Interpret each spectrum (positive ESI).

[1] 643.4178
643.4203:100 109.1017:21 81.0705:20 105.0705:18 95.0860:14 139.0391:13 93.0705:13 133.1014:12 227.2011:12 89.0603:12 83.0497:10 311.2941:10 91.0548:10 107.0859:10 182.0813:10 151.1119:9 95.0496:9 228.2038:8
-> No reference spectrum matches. Formula: undetermined. Fragments with one fitting formula: 151.1119 C10H15O+, 139.0391 C7H7O3+, 133.1014 C10H13+, 109.1017 C8H13+, 107.0859 C8H11+, 105.0705 C8H9+, 95.0860 C7H11+, 95.0496 C6H7O+, 91.0548 C7H7+, 89.0603 C4H9O2+, 83.0497 C5H7O+, 81.0705 C6H9+. Retention time: 770 s.

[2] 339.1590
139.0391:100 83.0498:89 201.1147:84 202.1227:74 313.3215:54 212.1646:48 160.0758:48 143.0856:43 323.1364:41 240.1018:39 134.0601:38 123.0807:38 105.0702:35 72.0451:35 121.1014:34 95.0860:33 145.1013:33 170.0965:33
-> Best ion formula, uncertain: C21H23O4+. Retention time: 762 s.
Peak assignments: 145.1013 C11H13+ | 143.0856 C11H11+ | 139.0391 C7H7O3+ | 123.0807 C8H11O+ | 121.1014 C9H13+ | 105.0702 C8H9+ | 95.0860 C7H11+ | 83.0498 C5H7O+

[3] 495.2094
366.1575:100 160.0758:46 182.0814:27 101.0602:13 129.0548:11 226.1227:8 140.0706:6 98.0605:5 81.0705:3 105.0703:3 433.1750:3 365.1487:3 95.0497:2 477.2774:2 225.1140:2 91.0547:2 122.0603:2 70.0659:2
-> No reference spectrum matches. Formula: undetermined. Fragments with one fitting formula: 140.0706 C7H10NO2+, 129.0548 C6H9O3+, 101.0602 C5H9O2+. Retention time: 757 s.

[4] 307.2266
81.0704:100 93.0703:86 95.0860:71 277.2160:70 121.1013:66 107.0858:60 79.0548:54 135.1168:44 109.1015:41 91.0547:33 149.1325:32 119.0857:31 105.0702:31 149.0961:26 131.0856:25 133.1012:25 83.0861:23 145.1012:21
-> A weak lead: MG 16:3, C19H32O4, [M+H-H2O]+. Retention time: 781 s.
Peak assignments: 277.2160 C18H29O2+ | 149.1325 C11H17+ | 149.0961 C10H13O+ | 145.1012 C11H13+ | 135.1168 C10H15+ | 133.1012 C10H13+ | 131.0856 C10H11+ | 121.1013 C9H13+ | 119.0857 C9H11+ | 109.1015 C8H13+ | 107.0858 C8H11+ | 105.0702 C8H9+ | 95.0860 C7H11+ | 93.0703 C7H9+ | 91.0547 C7H7+ | 83.0861 C6H11+ | 81.0704 C6H9+ | 79.0548 C6H7+

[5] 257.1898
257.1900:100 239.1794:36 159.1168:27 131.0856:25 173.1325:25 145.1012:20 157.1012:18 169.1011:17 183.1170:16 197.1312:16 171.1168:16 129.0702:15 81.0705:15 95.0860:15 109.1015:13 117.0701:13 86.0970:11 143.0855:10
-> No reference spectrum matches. Formula: undetermined. Losses from the precursor: H2O to 239.1794. Fragments with one fitting formula: 173.1325 C13H17+, 171.1168 C13H15+, 169.1011 C13H13+, 159.1168 C12H15+, 157.1012 C12H13+, 145.1012 C11H13+, 143.0855 C11H11+, 131.0856 C10H11+, 129.0702 C10H9+, 117.0701 C9H9+, 109.1015 C8H13+, 95.0860 C7H11+, 81.0705 C6H9+. Retention time: 759 s.

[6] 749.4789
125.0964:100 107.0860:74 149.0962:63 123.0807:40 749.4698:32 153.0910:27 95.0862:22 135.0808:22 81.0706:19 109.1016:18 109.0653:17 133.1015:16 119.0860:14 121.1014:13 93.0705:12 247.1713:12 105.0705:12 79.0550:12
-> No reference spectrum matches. Ranked ion formulas (unconfirmed): C37H69N2O13+ 0.21; C49H65O6+ 0.15. Fragments with one fitting formula: 149.0962 C10H13O+, 135.0808 C9H11O+, 133.1015 C10H13+, 125.0964 C8H13O+, 123.0807 C8H11O+, 121.1014 C9H13+, 119.0860 C9H11+, 109.1016 C8H13+, 109.0653 C7H9O+, 107.0860 C8H11+, 105.0705 C8H9+, 95.0862 C7H11+. Retention time: 795 s.

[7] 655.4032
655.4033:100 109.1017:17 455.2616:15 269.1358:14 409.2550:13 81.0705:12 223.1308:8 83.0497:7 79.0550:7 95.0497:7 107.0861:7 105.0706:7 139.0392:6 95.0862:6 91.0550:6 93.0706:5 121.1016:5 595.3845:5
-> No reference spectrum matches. Formula: undetermined. Fragments with one fitting formula: 139.0392 C7H7O3+, 121.1016 C9H13+, 109.1017 C8H13+, 107.0861 C8H11+, 95.0497 C6H7O+, 83.0497 C5H7O+. Retention time: 774 s.

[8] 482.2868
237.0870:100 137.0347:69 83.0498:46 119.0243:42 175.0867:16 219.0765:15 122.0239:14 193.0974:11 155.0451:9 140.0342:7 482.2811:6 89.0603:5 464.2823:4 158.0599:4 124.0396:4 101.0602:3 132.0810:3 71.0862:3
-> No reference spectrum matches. Formula: undetermined. Fragments with one fitting formula: 155.0451 C6H7N2O3+, 140.0342 C6H6NO3+, 83.0498 C5H7O+. Retention time: 791 s.

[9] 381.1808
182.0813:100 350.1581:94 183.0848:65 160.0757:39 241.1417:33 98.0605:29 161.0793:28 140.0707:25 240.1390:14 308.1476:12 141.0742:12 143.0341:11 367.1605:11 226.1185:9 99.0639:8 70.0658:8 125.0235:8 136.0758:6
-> Best ion formula, uncertain: C22H25N2O4+. Retention time: 796 s.

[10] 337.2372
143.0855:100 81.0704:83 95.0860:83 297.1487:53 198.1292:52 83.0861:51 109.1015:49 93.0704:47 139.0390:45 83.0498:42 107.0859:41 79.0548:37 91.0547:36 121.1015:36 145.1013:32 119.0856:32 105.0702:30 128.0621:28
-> Likely formula C20H32O4 ([M+H]+, ion C20H33O4+). Retention time: 788 s.
Peak assignments: 145.1013 C11H13+ | 143.0855 C11H11+ | 139.0390 C7H7O3+ | 128.0621 C10H8+• | 121.1015 C9H13+ | 119.0856 C9H11+ | 109.1015 C8H13+ | 107.0859 C8H11+ | 105.0702 C8H9+ | 95.0860 C7H11+ | 93.0704 C7H9+ | 91.0547 C7H7+ | 83.0861 C6H11+ | 83.0498 C5H7O+ | 81.0704 C6H9+ | 79.0548 C6H7+

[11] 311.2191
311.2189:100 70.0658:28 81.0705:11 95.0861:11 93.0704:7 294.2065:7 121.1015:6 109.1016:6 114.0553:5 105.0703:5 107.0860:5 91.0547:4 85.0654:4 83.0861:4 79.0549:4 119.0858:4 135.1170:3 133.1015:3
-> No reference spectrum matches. Formula: undetermined. Fragments with one fitting formula: 109.1016 C8H13+, 107.0860 C8H11+, 105.0703 C8H9+, 95.0861 C7H11+, 93.0704 C7H9+, 91.0547 C7H7+, 83.0861 C6H11+. Retention time: 782 s.

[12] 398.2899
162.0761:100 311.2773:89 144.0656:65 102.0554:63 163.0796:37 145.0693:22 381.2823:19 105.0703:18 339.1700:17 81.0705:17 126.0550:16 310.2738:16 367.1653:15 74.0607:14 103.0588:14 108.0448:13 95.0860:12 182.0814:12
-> Likely formula C22H39NO5 ([M+H]+, ion C22H40NO5+). Retention time: 789 s.
Peak assignments: 310.2738 C19H36NO2+ | 182.0814 C9H12NO3+ | 162.0761 C6H12NO4+ | 144.0656 C6H10NO3+ | 126.0550 C6H8NO2+ | 108.0448 C6H6NO+ | 105.0703 C8H9+ | 102.0554 C4H8NO2+ | 95.0860 C7H11+ | 81.0705 C6H9+ | 74.0607 C3H8NO+

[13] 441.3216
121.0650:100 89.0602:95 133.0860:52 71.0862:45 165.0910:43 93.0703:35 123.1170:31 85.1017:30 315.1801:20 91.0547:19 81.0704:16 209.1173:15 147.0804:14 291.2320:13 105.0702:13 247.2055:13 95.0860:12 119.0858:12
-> [M+H]+ of C25H44O6; a weak lead is CCCCCCCCCc1ccc(OCCOCCOCCOCCOCCO)cc1 or something close to it. Retention time: 774 s.
Peak assignments: 315.1801 C16H27O6+ | 291.2320 C19H31O2+ | 247.2055 C17H27O+ | 209.1173 C12H17O3+ | 165.0910 C10H13O2+ | 147.0804 C10H11O+ | 123.1170 C9H15+ | 121.0650 C8H9O+ | 119.0858 C9H11+ | 105.0702 C8H9+ | 95.0860 C7H11+ | 93.0703 C7H9+ | 91.0547 C7H7+ | 85.1017 C6H13+ | 81.0704 C6H9+ | 71.0862 C5H11+
Possible structures for C25H44O6 [M+H]+ (probability): CCCCCCCCCc1ccc(OCCOCCOCCOCCOCCO)cc1 (0.27) | CCCCCCC(C)(C)c1ccc(OCCOCCOCCOCCOCCO)cc1 (0.14) | not listed (0.59)

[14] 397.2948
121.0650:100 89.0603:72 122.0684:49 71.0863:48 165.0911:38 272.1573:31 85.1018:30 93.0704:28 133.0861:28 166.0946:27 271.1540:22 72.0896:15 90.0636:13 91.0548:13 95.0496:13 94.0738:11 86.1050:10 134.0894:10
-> [M+H]+ of C23H40O5; a weak lead is nonoxynol 4, CCCCCCCCCc1ccc(OCCOCCOCCOCCO)cc1 or something close to it. Retention time: 776 s.
Peak assignments: 271.1540 C14H23O5+ | 165.0911 C10H13O2+ | 121.0650 C8H9O+ | 95.0496 C6H7O+ | 93.0704 C7H9+ | 91.0548 C7H7+ | 85.1018 C6H13+ | 71.0863 C5H11+
Possible structures for C23H40O5 [M+H]+ (probability): nonoxynol 4, CCCCCCCCCc1ccc(OCCOCCOCCOCCO)cc1 (0.28) | CCCCCCC(C)(C)c1ccc(OCCOCCOCCOCCO)cc1 (0.09) | not listed (0.63)

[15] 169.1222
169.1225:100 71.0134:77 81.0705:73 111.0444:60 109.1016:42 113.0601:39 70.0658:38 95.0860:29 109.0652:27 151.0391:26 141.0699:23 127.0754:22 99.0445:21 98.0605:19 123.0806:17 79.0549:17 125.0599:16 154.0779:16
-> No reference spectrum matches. Formula: undetermined. Losses from the precursor: C3H6 to 127.0754, C2H6O to 123.0806, C4H8 to 113.0601, C2H4O2 to 109.1016. Fragments with one fitting formula: 127.0754 C7H11O2+, 125.0599 C7H9O2+, 123.0806 C8H11O+, 113.0601 C6H9O2+, 111.0444 C6H7O2+, 109.1016 C8H13+, 109.0652 C7H9O+, 99.0445 C5H7O2+, 98.0605 C5H8NO+, 95.0860 C7H11+, 81.0705 C6H9+. Retention time: 769 s.

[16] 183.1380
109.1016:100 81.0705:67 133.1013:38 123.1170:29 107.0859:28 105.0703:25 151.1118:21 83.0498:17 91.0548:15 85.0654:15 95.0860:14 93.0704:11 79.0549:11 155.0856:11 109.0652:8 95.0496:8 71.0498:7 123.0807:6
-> Likely formula C11H18O2 ([M+H]+, ion C11H19O2+). Retention time: 761 s.
Peak assignments: 151.1118 C10H15O+ | 133.1013 C10H13+ | 123.1170 C9H15+ | 123.0807 C8H11O+ | 109.1016 C8H13+ | 109.0652 C7H9O+ | 107.0859 C8H11+ | 105.0703 C8H9+ | 95.0860 C7H11+ | 95.0496 C6H7O+ | 93.0704 C7H9+ | 91.0548 C7H7+ | 85.0654 C5H9O+ | 83.0498 C5H7O+ | 81.0705 C6H9+ | 79.0549 C6H7+ | 71.0498 C4H7O+

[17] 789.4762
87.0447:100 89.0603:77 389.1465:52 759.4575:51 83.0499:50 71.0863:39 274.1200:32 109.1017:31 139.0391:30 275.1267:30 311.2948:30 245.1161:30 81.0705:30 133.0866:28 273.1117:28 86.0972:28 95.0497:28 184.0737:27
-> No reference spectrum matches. Formula: undetermined. Fragments with one fitting formula: 139.0391 C7H7O3+, 133.0866 C6H13O3+, 109.1017 C8H13+, 95.0497 C6H7O+. Retention time: 782 s.

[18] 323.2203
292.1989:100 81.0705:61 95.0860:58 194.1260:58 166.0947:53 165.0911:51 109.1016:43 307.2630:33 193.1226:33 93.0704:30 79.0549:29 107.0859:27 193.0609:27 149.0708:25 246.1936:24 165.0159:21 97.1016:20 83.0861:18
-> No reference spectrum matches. Formula: undetermined. Fragments with one fitting formula: 109.1016 C8H13+, 107.0859 C8H11+, 97.1016 C7H13+, 95.0860 C7H11+, 93.0704 C7H9+, 83.0861 C6H11+. Retention time: 783 s.

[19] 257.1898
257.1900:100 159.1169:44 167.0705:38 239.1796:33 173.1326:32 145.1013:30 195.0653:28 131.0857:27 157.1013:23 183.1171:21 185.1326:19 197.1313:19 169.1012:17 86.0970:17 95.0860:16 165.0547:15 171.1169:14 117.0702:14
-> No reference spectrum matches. Formula: undetermined. Losses from the precursor: H2O to 239.1796. Fragments with one fitting formula: 173.1326 C13H17+, 171.1169 C13H15+, 169.1012 C13H13+, 159.1169 C12H15+, 157.1013 C12H13+, 145.1013 C11H13+, 131.0857 C10H11+, 117.0702 C9H9+, 95.0860 C7H11+. Retention time: 792 s.

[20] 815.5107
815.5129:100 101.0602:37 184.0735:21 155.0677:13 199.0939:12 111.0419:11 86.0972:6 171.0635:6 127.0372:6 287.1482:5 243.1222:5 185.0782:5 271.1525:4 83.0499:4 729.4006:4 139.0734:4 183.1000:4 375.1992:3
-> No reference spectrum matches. Formula: undetermined. Fragments with one fitting formula: 101.0602 C5H9O2+. Retention time: 758 s.

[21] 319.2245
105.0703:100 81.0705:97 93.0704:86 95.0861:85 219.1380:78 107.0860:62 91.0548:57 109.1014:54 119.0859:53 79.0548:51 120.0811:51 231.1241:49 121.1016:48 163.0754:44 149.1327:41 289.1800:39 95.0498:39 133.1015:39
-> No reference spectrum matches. Formula: undetermined. Fragments with one fitting formula: 149.1327 C11H17+, 121.1016 C9H13+, 119.0859 C9H11+, 109.1014 C8H13+, 107.0860 C8H11+, 105.0703 C8H9+, 95.0861 C7H11+, 95.0498 C6H7O+, 93.0704 C7H9+, 91.0548 C7H7+, 79.0548 C6H7+. Retention time: 773 s.

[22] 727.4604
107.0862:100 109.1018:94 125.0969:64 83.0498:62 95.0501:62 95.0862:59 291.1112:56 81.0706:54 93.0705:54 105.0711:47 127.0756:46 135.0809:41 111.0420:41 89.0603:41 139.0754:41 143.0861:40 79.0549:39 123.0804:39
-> [M+Na]+ of C37H68O12; a weak lead is CCCCCCCCCc1ccc(OCCOCCOCCOCCOCCOCCOCCOCCOCCOCCOCCO)cc1 or something close to it. This ion alone may not settle the call. Retention time: 768 s.
Peak assignments: 143.0861 C11H11+ | 139.0754 C8H11O2+ | 135.0809 C9H11O+ | 127.0756 C7H11O2+ | 125.0969 C8H13O+ | 123.0804 C8H11O+ | 111.0420 C4H8NaO2+ | 109.1018 C8H13+ | 107.0862 C8H11+ | 95.0862 C7H11+ | 95.0501 C6H7O+ | 93.0705 C7H9+ | 89.0603 C4H9O2+ | 83.0498 C5H7O+ | 81.0706 C6H9+ | 79.0549 C6H7+

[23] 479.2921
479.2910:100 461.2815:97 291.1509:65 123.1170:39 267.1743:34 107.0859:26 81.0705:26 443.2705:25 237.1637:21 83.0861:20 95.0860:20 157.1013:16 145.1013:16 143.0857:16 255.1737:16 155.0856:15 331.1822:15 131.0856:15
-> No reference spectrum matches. Ranked ion formulas (unconfirmed): C27H44O5P+ 0.66. Under C27H44O5P+: fragment formulas: 461.2815 C27H42O4P+, 443.2705 C27H40O3P+, 267.1743 C19H23O+, 237.1637 C18H21+, 157.1013 C12H13+, 155.0856 C12H11+, 145.1013 C11H13+, 143.0857 C11H11+, 131.0856 C10H11+, 123.1170 C9H15+, 107.0859 C8H11+, 95.0860 C7H11+, 83.0861 C6H11+, 81.0705 C6H9+. Losses from the precursor: H2O to 461.2815. Retention time: 786 s.

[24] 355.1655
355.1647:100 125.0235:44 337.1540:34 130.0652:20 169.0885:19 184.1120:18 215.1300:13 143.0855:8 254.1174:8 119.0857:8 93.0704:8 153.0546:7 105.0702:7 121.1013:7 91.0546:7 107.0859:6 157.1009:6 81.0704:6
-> Likely formula C20H22N2O4 ([M+H]+, ion C20H23N2O4+). Retention time: 768 s.
Peak assignments: 355.1647 precursor | 254.1174 C16H16NO2+ | 215.1300 C14H17NO+• | 184.1120 C13H14N+ | 169.0885 C12H11N+• | 157.1009 C12H13+ | 153.0546 C8H9O3+ | 143.0855 C11H11+ | 130.0652 C9H8N+ | 125.0235 C6H5O3+ | 121.1013 C9H13+ | 119.0857 C9H11+ | 107.0859 C8H11+ | 105.0702 C8H9+ | 93.0704 C7H9+ | 91.0546 C7H7+ | 81.0704 C6H9+

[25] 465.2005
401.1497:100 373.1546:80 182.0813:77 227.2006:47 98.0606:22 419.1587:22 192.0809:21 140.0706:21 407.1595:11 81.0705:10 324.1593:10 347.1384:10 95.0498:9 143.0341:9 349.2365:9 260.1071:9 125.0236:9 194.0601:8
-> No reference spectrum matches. Formula: undetermined. Losses from the precursor: C2H6O to 419.1587. Fragments with one fitting formula: 143.0341 C6H7O4+, 140.0706 C7H10NO2+, 125.0236 C6H5O3+, 98.0606 C5H8NO+, 95.0498 C6H7O+. Retention time: 765 s.

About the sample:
Organism listed for the study: Streptomyces
Instrument: Q Exactive
Genotype: wild type
Extract: methanol
Project: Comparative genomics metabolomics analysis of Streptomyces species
